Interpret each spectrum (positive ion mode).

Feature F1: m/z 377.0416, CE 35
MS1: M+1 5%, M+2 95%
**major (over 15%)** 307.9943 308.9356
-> Likely inorganic or metal-containing ion. This scan alone may not settle the call. tR 54.9 min.

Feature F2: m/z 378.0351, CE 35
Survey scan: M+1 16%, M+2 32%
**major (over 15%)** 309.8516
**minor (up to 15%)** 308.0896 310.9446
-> Likely inorganic or metal-containing ion. This scan alone may not settle the call. tR 55.2 min.

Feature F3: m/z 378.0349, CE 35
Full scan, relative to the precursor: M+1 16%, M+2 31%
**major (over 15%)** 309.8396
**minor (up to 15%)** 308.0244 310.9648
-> Likely inorganic or metal-containing ion. This scan alone may not settle the call. tR 55.2 min.

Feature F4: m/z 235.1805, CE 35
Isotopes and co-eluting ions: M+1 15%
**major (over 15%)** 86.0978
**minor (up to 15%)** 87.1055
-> Ion formula probably C14H23N2O+. tR 55.3 min.
Assigned peaks: 86.0978 = C5H12N+

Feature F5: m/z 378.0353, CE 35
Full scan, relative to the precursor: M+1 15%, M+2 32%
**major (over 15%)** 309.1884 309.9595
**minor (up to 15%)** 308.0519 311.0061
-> Likely inorganic or metal-containing ion. This scan alone may not settle the call. tR 55.3 min.

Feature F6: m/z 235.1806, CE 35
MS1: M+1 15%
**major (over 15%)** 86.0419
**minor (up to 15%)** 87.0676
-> Ion formula probably C14H23N2O+. Much of the strong signal is not assigned to this ion. tR 55.4 min.

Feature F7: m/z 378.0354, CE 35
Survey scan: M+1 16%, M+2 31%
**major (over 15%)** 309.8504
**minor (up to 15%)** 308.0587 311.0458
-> Likely inorganic or metal-containing ion. This scan alone may not settle the call. tR 55.4 min.

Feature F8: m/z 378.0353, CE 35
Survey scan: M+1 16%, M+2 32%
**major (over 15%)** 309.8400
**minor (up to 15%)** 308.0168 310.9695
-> Likely inorganic or metal-containing ion. This scan alone may not settle the call. tR 55.5 min.

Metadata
Listed for the study as a whole: Jatropha curcas, blank sample
Instrument: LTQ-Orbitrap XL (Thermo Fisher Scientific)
Run details: organism: Jatropha curcas; tissue: fruit; isolate: KDRI2022_SE15_JC0001; dev stage: stage 1 (female flower-buds)
Study: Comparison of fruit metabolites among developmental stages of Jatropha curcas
